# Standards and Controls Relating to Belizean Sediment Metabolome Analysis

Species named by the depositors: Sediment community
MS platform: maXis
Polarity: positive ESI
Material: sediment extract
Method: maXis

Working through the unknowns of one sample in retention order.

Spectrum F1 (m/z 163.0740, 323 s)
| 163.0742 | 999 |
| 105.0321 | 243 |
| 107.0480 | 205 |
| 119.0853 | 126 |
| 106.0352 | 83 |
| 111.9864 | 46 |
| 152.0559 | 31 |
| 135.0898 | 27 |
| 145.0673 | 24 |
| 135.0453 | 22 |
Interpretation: Low-mass fragments fit 119.0853 C9H11+.

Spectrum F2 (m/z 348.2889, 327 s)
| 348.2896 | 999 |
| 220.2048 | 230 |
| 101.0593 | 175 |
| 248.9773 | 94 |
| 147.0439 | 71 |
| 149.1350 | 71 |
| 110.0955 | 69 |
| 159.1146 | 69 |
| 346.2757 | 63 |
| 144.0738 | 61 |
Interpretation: Low-mass fragments fit 110.0955 C7H12N+, 101.0593 C5H9O2+.

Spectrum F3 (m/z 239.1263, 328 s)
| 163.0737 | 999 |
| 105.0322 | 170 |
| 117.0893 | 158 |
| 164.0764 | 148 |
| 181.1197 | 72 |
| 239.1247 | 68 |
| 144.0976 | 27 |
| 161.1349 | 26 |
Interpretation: Tentative formulas, best first: C13H19O4+ (35% of fragment height). Top candidate: [M+H]+ of C13H18O4. Assuming C13H19O4+: fragment formulas: 163.0737 C10H11O2+, 117.0893 C6H13O2+, 105.0322 C7H5O+.

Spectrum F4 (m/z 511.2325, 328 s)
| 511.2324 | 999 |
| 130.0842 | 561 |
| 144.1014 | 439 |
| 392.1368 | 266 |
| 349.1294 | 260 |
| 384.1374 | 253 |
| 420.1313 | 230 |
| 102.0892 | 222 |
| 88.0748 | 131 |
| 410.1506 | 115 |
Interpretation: Low-mass fragments fit 144.1014 C7H14NO2+, 88.0748 C4H10NO+.

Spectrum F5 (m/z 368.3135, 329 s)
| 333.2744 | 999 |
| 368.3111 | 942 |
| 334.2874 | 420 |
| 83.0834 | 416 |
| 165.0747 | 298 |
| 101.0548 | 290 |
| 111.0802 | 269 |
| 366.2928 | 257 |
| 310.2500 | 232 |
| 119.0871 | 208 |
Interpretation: Neutral losses: H2O + NH3 to 333.2744. Low-mass fragments fit 165.0747 C6H13O5+, 111.0802 C7H11O+.

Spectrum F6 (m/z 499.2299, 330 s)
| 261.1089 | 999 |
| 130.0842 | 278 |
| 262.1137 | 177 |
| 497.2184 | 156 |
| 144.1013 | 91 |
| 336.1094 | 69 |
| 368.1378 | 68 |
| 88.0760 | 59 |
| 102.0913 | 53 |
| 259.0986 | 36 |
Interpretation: Low-mass fragments fit 144.1013 C7H14NO2+, 102.0913 C5H12NO+.

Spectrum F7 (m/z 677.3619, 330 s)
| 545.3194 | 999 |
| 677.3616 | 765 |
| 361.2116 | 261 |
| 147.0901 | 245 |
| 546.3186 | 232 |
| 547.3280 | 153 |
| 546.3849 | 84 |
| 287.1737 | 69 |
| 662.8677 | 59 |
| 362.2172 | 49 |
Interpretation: Neutral losses: C5H8O4 to 545.3194. Low-mass fragments fit 147.0901 C9H11N2+.

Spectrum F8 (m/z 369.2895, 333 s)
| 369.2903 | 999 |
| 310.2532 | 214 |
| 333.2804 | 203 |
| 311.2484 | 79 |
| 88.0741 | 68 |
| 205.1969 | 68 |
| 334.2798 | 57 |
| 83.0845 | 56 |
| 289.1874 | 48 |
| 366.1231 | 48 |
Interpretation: Low-mass fragments fit 83.0845 C6H11+.

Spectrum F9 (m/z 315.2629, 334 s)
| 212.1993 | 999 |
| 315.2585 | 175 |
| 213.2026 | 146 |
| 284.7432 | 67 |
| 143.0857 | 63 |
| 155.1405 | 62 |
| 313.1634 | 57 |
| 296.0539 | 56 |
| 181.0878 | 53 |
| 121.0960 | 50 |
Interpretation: Ion formula probably C17H35N2O3+.
Structure candidates, most likely first: 2-[3-(decanoylamino)propyl-dimethylazaniumyl]acetate, CCCCCCCCCC(=O)NCCC[N+](C)(C)CC(=O)[O-] as [M+H]+: 16%; carboxymethyl-[3-(decanoylamino)propyl]-dimethylazanium, CCCCCCCCCC(=O)NCCC[N+](C)(C)CC(=O)O as [M]+: 5%; none of these: 79%
Peaks: 315.2585: C17H35N2O3+ (precursor); 212.1993: C13H26NO+; 121.0960: C4H13N2O2+

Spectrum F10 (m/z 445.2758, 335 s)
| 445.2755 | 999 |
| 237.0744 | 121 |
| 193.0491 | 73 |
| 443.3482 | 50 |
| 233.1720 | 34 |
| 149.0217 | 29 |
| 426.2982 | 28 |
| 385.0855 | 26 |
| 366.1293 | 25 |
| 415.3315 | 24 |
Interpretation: No annotation.

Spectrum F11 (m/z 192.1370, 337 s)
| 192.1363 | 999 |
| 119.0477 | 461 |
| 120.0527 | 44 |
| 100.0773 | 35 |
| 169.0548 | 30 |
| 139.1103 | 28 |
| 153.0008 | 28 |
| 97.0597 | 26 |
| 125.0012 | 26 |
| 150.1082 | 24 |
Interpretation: The ion is C12H18NO+. A better scan would help confirm this.
Peaks: 192.1363: C12H18NO+ (precursor); 139.1103: C9H15O+ loss of C3H3N; 119.0477: C8H7O+ loss of C4H11N

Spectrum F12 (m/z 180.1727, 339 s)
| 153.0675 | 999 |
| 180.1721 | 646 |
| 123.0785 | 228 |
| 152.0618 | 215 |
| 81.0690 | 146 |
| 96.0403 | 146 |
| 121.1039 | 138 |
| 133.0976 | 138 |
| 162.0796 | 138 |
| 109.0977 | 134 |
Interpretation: Low-mass fragments fit 81.0690 C6H9+.

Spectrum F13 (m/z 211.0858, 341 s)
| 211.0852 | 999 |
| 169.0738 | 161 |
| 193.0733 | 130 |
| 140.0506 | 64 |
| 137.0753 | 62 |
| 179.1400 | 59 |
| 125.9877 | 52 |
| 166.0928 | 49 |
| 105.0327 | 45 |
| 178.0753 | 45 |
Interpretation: Neutral losses: H2O to 193.0733, C2H2O to 169.0738.

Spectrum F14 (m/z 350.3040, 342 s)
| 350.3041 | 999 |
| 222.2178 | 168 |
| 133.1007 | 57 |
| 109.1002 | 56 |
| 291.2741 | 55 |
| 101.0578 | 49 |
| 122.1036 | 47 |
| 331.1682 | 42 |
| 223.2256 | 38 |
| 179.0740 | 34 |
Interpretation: Ion formula probably C22H40NO2+.

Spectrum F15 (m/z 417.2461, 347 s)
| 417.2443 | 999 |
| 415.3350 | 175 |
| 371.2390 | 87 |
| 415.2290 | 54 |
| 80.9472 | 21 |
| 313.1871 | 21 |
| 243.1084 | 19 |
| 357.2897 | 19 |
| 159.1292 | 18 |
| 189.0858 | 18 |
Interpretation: Neutral losses: CH2O2 to 371.2390.

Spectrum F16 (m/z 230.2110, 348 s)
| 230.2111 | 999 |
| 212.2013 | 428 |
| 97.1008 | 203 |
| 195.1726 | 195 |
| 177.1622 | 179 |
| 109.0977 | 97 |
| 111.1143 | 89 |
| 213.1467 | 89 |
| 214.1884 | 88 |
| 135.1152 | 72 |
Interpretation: The ion is C13H28NO2+.

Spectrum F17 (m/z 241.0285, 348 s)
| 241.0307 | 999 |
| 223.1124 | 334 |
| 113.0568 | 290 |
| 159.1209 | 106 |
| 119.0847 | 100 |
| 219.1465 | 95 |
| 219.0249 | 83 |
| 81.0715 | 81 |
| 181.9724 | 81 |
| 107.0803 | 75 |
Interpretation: Not annotated.

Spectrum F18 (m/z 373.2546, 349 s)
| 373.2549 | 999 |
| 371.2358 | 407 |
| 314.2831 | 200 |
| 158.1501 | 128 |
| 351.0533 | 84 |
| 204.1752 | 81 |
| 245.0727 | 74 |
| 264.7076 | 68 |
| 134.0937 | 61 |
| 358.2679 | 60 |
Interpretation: Ion formula probably C18H38NaO6+. Another ion of the same compound would help confirm this.

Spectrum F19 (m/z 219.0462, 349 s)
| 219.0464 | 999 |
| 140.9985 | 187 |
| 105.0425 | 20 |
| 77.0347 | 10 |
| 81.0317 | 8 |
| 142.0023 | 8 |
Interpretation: Neutral losses: C6H6 to 140.9985. Tentative formulas, best first: C7H12ClN4S+ (61% of fragment height).

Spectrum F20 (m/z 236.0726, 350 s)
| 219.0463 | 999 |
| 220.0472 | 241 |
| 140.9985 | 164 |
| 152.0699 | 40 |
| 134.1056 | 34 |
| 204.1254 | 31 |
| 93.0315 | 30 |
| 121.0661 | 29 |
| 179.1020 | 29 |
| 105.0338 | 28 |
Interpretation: Tentative formulas, best first: C12H14NO2S+ (26% of fragment height).

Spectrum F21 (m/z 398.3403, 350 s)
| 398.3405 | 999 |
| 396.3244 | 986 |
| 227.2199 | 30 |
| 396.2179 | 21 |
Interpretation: The ion is C27H44NO+.

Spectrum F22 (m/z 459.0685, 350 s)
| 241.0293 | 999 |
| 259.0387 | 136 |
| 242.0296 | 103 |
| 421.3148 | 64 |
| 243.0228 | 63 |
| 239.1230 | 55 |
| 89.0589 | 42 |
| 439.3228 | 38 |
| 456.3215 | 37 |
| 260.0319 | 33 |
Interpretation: Tentative formulas, best first: C17H19N2O11S+ (63% of fragment height).

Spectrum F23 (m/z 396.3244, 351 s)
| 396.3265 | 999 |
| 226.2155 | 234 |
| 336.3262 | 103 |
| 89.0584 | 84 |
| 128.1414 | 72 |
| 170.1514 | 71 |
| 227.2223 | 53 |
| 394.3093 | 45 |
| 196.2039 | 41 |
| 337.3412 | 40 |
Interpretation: Low-mass fragments fit 89.0584 C4H9O2+. Commonly read as 89.0584 (polyethylene glycol unit), though other structures fit.

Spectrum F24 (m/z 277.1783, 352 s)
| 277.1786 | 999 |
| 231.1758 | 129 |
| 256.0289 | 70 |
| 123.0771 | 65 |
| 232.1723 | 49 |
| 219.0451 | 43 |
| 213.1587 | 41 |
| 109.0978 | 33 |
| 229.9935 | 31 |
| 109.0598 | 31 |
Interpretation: Ion formula probably C17H25O3+. A better scan would help confirm this.

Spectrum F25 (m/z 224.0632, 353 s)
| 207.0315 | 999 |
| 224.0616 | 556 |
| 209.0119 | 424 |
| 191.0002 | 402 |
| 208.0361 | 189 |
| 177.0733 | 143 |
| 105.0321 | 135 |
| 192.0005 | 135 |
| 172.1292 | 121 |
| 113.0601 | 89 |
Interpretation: Likely metal adduct ion.

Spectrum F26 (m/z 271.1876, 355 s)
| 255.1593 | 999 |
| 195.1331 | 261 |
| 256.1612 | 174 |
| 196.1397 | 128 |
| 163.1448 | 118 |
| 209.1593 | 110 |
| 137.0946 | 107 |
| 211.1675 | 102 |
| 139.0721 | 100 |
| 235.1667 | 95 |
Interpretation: Unassigned.

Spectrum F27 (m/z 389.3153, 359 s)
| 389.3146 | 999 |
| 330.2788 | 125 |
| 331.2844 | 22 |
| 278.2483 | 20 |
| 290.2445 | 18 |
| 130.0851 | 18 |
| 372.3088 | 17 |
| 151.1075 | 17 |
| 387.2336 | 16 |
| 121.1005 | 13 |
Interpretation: Low-mass fragments fit 130.0851 C6H12NO2+, 121.1005 C9H13+.

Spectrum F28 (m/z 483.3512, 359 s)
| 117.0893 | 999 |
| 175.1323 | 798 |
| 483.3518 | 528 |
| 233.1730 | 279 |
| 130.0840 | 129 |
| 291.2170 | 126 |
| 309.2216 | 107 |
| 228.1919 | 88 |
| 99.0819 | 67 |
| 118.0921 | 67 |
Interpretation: [M+H]+ of C24H50O9; a weak lead is PPG (8), CC(O)COC(C)COC(C)COC(C)COC(C)COC(C)COC(C)COC(C)CO or something close to it. Another ion of the same compound would help confirm this.
Peaks: 483.3518: C24H51O9+ (precursor); 233.1730: C12H25O4+; 175.1323: C9H19O3+; 117.0893: C6H13O2+

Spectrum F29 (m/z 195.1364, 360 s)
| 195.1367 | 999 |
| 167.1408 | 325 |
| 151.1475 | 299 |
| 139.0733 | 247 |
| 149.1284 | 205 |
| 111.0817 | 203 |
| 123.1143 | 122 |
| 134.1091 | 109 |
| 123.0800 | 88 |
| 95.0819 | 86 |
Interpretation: Neutral losses: CO to 167.1408, C4H8 to 139.0733. Low-mass fragments fit 151.1475 C11H19+, 123.0800 C8H11O+.

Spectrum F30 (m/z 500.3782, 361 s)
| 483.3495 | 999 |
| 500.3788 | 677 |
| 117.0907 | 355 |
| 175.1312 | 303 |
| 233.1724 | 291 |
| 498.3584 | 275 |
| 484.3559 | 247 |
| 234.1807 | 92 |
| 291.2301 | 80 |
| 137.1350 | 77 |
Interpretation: Neutral losses: NH3 to 483.3495. Low-mass fragments fit 117.0907 C6H13O2+.
